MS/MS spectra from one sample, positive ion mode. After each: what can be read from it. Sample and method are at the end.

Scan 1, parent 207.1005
**++ (4–15 %)** 117.070 [C9H9+], 148.080, 133.063 [C9H9O+], 103.054 [C8H7+], 128.060, 105.043, 107.047, 132.053, 161.096, 139.035
**+++ (15–50 %)** 91.053 [C7H7+], 119.084 [C9H11+], 105.071
**++++ (> 50 %)** 147.079 [C10H11O+]
Result: Tentative composition C12H15O3+. This ion alone may not settle the call. It comes off at 167 s.

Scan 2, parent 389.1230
**++ (4–15 %)** 135.041, 189.090 [C12H13O2+], 161.095 [C11H13O+], 207.099 [C12H15O3+], 236.098, 156.035, 127.037, 153.054 [C8H9O3+], 111.042, 207.066
**+++ (15–50 %)** 137.022 [C7H5O3+], 217.085 [C13H13O3+]
**++++ (> 50 %)** 155.033 [C7H7O4+], 235.095 [C13H15O4+]
Result: Tentative composition C20H21O8+. It comes off at 199 s.

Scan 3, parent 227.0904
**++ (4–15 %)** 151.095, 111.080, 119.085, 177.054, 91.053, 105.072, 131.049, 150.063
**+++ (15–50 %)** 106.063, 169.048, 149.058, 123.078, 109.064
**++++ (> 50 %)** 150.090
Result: Ion formula C11H15O5+; adduct and structure open. A better scan would help confirm this. It comes off at 172 s.

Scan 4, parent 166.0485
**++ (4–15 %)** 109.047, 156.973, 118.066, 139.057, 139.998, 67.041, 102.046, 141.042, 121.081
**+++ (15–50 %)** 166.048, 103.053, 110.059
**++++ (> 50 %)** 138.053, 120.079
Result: Losses from the precursor: CO to 138.053. Small ions: 110.059 C6H8NO+, 103.053 C8H7+. It comes off at 30 s.

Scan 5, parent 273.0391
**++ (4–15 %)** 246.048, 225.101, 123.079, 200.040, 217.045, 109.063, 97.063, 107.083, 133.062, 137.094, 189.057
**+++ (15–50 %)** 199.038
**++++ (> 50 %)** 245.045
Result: Ion C14H9O6+, likely [M+H]+ of C14H8O6; structure open. It comes off at 198 s.

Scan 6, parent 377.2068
**++ (4–15 %)** 234.146 [C14H20NO2+], 121.083
**+++ (15–50 %)** 116.069 [C5H10NO2+]
**++++ (> 50 %)** 120.079 [C8H10N+]
Result: Ion C20H29N2O5+, likely [M+H]+ of C20H28N2O5; structure open. Likely class: Carboxylic acids and derivatives. It comes off at 214 s.

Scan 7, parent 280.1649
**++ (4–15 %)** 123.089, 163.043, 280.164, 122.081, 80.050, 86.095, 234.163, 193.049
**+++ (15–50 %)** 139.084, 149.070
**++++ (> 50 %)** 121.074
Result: Small ions: 121.074 C7H9N2+, 86.095 C5H12N+. It comes off at 187 s.

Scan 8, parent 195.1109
**++ (4–15 %)** 107.059 [C6H7N2+], 135.090 [C8H11N2+], 150.110, 91.053 [C7H7+], 136.097, 68.996 [C3HO2+], 133.099, 80.049 [C5H6N+], 139.086 [C7H11N2O+], 105.041
**+++ (15–50 %)** 123.089, 122.083 [C7H10N2+•], 121.075 [C7H9N2+]
**++++ (> 50 %)** 149.106 [C9H13N2+]
Result: Ion C10H15N2O2+, likely [M+H]+ of C10H14N2O2; structure open. It comes off at 155 s.

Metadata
Organism: Liua muriformis
Acquired on: impact HD
Study design: Diverse fungal isolates were grown on a Cheerios-based medium and their extracts profiled by LC-MS/MS for GNPS molecular networking. Runs include fungal samples, medium controls, blanks and pooled QC.
Preparation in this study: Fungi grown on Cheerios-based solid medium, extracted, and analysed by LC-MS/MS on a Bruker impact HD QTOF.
Material: fungal culture extract
Medium: Cheerios-based medium
Project: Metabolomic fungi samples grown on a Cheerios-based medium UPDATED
